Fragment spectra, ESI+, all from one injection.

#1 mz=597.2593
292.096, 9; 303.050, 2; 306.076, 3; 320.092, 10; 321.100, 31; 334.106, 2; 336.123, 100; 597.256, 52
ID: Candidate ion formulas, none certain: C35H37N2O7+ (score 0.27, explains 100%). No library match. CE 27.5.

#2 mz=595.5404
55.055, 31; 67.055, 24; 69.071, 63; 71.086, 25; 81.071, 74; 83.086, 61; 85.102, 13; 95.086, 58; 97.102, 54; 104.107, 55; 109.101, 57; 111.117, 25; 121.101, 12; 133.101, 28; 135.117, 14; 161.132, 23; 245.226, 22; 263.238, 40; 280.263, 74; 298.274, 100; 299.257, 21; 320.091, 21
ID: Ion formula probably C36H71N2O4+. CE 27.5.
Assigned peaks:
  m/z 299.257 C18H35O3+
  m/z 298.274 C18H36NO2+
  m/z 280.263 C18H34NO+
  m/z 263.238 C18H31O+
  m/z 245.226 C18H29+
  m/z 161.132 C12H17+
  m/z 135.117 C10H15+
  m/z 133.101 C10H13+
  m/z 121.101 C9H13+
  m/z 111.117 C8H15+
  m/z 109.101 C8H13+
  m/z 104.107 C5H14NO+
  m/z 97.102 C7H13+
  m/z 95.086 C7H11+
  m/z 85.102 C6H13+
  m/z 83.086 C6H11+
  m/z 81.071 C6H9+
  m/z 71.086 C5H11+
  m/z 69.071 C5H9+
  m/z 67.055 C5H7+
  m/z 55.055 C4H7+

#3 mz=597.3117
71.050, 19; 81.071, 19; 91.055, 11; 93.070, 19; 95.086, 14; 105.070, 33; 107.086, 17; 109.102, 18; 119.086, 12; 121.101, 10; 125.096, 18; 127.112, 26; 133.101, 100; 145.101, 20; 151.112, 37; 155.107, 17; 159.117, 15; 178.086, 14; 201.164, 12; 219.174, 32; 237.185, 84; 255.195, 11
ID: Ion formula probably C27H49O14+. CE 27.5.
Assigned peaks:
  m/z 255.195 C15H27O3+
  m/z 237.185 C15H25O2+
  m/z 219.174 C15H23O+
  m/z 201.164 C15H21+
  m/z 159.117 C12H15+
  m/z 155.107 C9H15O2+
  m/z 151.112 C10H15O+
  m/z 145.101 C11H13+
  m/z 133.101 C10H13+
  m/z 127.112 C8H15O+
  m/z 125.096 C8H13O+
  m/z 121.101 C9H13+
  m/z 119.086 C9H11+
  m/z 109.102 C8H13+
  m/z 107.086 C8H11+
  m/z 105.070 C8H9+
  m/z 95.086 C7H11+
  m/z 93.070 C7H9+
  m/z 91.055 C7H7+
  m/z 81.071 C6H9+
  m/z 71.050 C4H7O+

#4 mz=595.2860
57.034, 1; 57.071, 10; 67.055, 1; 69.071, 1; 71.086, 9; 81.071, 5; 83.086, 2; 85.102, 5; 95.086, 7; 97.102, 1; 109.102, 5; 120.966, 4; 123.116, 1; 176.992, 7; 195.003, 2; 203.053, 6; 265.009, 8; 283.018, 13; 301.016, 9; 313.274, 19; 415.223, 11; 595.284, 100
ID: Losses from the precursor: C6H12O6 to 415.223. By mass alone: 109.102 C8H13+, 97.102 C7H13+, 95.086 C7H11+, 85.102 C6H13+, 83.086 C6H11+, 81.071 C6H9+, 57.034 C3H5O+. Candidate ion formulas, none certain: C25H49NaO12P+ (score 0.26, explains 76%). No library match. CE 27.5.

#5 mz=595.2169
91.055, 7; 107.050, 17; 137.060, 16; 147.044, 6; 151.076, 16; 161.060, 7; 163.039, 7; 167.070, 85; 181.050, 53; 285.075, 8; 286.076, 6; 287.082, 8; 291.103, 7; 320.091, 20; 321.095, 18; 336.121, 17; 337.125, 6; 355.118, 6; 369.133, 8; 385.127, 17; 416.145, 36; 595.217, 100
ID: By mass alone: 151.076 C9H11O2+, 107.050 C7H7O+, 91.055 C7H7+. Formula: undetermined. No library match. CE 27.5.

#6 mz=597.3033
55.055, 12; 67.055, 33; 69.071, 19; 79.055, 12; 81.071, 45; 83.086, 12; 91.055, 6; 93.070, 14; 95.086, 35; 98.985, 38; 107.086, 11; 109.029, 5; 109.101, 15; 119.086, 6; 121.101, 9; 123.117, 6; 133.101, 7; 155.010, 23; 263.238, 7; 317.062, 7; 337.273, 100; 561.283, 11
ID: A weak lead: LPI 18:2, C27H49O12P, [M+H]+. CE 27.5.
Assigned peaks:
  m/z 561.283 C27H46O10P+ (loss of 2 H2O)
  m/z 337.273 C21H37O3+
  m/z 263.238 C18H31O+
  m/z 155.010 C3H8O5P+
  m/z 133.101 C10H13+
  m/z 123.117 C9H15+
  m/z 121.101 C9H13+
  m/z 119.086 C9H11+
  m/z 109.101 C8H13+
  m/z 109.029 C6H5O2+
  m/z 107.086 C8H11+
  m/z 98.985 H4O4P+
  m/z 95.086 C7H11+
  m/z 93.070 C7H9+
  m/z 91.055 C7H7+
  m/z 83.086 C6H11+
  m/z 81.071 C6H9+
  m/z 79.055 C6H7+
  m/z 69.071 C5H9+
  m/z 67.055 C5H7+
  m/z 55.055 C4H7+

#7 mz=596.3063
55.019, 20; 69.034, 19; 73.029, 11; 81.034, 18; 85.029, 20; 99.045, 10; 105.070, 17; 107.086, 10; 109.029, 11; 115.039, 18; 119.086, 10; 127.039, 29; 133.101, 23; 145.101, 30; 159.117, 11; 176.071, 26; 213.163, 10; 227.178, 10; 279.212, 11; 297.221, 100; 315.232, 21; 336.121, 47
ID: Ion formula probably C30H46NO11+. CE 27.5.
Assigned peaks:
  m/z 336.121 C17H20O7+•
  m/z 315.232 C21H31O2+
  m/z 297.221 C21H29O+
  m/z 213.163 C16H21+
  m/z 176.071 C10H10NO2+
  m/z 159.117 C12H15+
  m/z 145.101 C11H13+
  m/z 133.101 C10H13+
  m/z 127.039 C6H7O3+
  m/z 119.086 C9H11+
  m/z 115.039 C5H7O3+
  m/z 109.029 C6H5O2+
  m/z 107.086 C8H11+
  m/z 105.070 C8H9+
  m/z 99.045 C5H7O2+
  m/z 85.029 C4H5O2+
  m/z 81.034 C5H5O+
  m/z 73.029 C3H5O2+
  m/z 69.034 C4H5O+
  m/z 55.019 C3H3O+

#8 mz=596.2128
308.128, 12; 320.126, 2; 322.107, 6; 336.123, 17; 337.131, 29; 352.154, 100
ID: Candidate ion formulas, none certain: C31H34NO11+ (score 0.63, explains 100%). Assuming C31H34NO11+: main product ions: 352.154 C21H22NO4+, 336.123 C20H18NO4+, 322.107 C19H16NO4+, 308.128 C19H18NO3+. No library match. CE 27.5.

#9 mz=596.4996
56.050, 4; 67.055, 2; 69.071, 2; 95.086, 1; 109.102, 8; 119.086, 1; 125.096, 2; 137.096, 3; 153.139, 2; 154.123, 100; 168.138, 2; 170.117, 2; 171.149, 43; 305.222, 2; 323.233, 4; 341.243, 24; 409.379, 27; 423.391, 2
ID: By mass alone: 171.149 C9H19N2O+, 154.123 C9H16NO+, 109.102 C8H13+. Candidate ion formulas, none certain: C34H66N3O5+ (score 0.41, explains 93%). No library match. CE 27.5.

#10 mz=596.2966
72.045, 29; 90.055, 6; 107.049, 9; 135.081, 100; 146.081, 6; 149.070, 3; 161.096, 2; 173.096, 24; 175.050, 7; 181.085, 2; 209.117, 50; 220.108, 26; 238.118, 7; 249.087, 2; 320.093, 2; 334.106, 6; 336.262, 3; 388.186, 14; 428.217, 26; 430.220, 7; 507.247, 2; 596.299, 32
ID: Ion formula probably C32H42N3O8+. CE 27.5.
Assigned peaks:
  m/z 596.299 precursor
  m/z 428.217 C23H30N3O5+
  m/z 388.186 C20H26N3O5+
  m/z 334.106 C20H16NO4+
  m/z 238.118 C11H16N3O3+
  m/z 220.108 C11H14N3O2+
  m/z 209.117 C12H17O3+
  m/z 175.050 C9H7N2O2+
  m/z 173.096 C12H13O+
  m/z 146.081 C6H12NO3+
  m/z 135.081 C9H11O+
  m/z 107.049 C7H7O+
  m/z 90.055 C3H8NO2+
  m/z 72.045 C3H6NO+

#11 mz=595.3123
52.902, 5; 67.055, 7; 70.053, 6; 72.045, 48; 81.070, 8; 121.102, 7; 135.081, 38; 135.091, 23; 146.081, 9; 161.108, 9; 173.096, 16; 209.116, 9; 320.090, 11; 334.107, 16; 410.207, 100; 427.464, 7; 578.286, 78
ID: Losses from the precursor: NH3 to 578.286. Candidate ion formulas, none certain: C32H43N4O7+ (score 0.53, explains 90%). Assuming C32H43N4O7+: assigned ions: 578.286 C32H40N3O7+, 410.207 C23H28N3O4+, 334.107 C20H16NO4+, 173.096 C12H13O+, 161.108 C10H13N2+, 146.081 C6H12NO3+, 135.091 C8H11N2+, 135.081 C9H11O+, 121.102 C9H13+, 81.070 C6H9+, 72.045 C3H6NO+, 67.055 C5H7+. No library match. CE 27.5.

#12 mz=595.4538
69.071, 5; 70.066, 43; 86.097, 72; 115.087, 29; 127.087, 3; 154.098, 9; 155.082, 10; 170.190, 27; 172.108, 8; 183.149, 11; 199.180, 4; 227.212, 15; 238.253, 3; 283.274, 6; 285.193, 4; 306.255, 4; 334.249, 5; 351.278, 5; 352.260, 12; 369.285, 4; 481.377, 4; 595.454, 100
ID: Likely formula C31H58N6O5 ([M+H]+, ion C31H59N6O5+). Likely class: Carboxylic acids and derivatives. CE 27.5.
Assigned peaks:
  m/z 595.454 precursor
  m/z 369.285 C19H37N4O3+
  m/z 352.260 C19H34N3O3+
  m/z 334.249 C19H32N3O2+
  m/z 306.255 C18H32N3O+
  m/z 285.193 C13H25N4O3+
  m/z 283.274 C17H35N2O+
  m/z 238.253 C16H32N+
  m/z 227.212 C13H27N2O+
  m/z 199.180 C11H23N2O+
  m/z 183.149 C10H19N2O+
  m/z 172.108 C7H14N3O2+
  m/z 170.190 C11H24N+
  m/z 155.082 C7H11N2O2+
  m/z 154.098 C7H12N3O+
  m/z 127.087 C6H11N2O+
  m/z 115.087 C5H11N2O+
  m/z 86.097 C5H12N+
  m/z 70.066 C4H8N+
  m/z 69.071 C5H9+

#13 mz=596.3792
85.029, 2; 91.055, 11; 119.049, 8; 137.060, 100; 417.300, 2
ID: Ion formula probably C32H54NO9+. CE 27.5.
Assigned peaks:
  m/z 137.060 C8H9O2+
  m/z 119.049 C8H7O+
  m/z 91.055 C7H7+

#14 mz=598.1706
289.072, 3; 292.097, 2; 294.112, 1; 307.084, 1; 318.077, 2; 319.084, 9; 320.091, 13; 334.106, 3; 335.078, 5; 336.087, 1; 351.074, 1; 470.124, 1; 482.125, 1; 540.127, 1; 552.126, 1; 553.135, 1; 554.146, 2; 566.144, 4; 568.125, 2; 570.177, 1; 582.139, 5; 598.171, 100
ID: Losses from the precursor: CH4O to 566.144. Candidate ion formulas, none certain: C33H28NO10+ (score 0.57, explains 92%). Assuming C33H28NO10+: fragments: 582.139 C32H24NO10+, 570.177 C32H28NO9+, 568.125 C31H22NO10+, 566.144 C32H24NO9+, 554.146 C31H24NO9+, 482.125 C28H20NO7+, 470.124 C27H20NO7+, 336.087 C19H14NO5+, 335.078 C16H15O8+, 320.091 C19H14NO4+, 318.077 C19H12NO4+, 294.112 C18H16NO3+, 292.097 C18H14NO3+. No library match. CE 27.5.

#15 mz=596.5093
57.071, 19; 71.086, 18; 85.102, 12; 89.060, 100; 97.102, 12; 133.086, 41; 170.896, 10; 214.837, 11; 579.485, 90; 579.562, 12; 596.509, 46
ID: [M+NH4]+ of C32H66O8; a weak lead is CCCCCCCCCCCCCCCCCCOCCOCCOCCOCCOCCOCCOCCO or something close to it. Likely class: Organooxygen compounds. CE 27.5.
Chance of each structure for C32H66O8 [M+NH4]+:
  CCCCCCCCCCCCCCCCCCOCCOCCOCCOCCOCCOCCOCCO (0.57)
  something else (0.43)
Assigned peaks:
  m/z 596.509 precursor
  m/z 579.485 C32H67O8+ (loss of NH3)
  m/z 85.102 C6H13+
  m/z 71.086 C5H11+
  m/z 57.071 C4H9+

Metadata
Study organism: Coptis chinensis
Acquired on: Q Exactive
Data set: Reference metabolome of Coptis chinensis, several tissues, redundant spectra removed
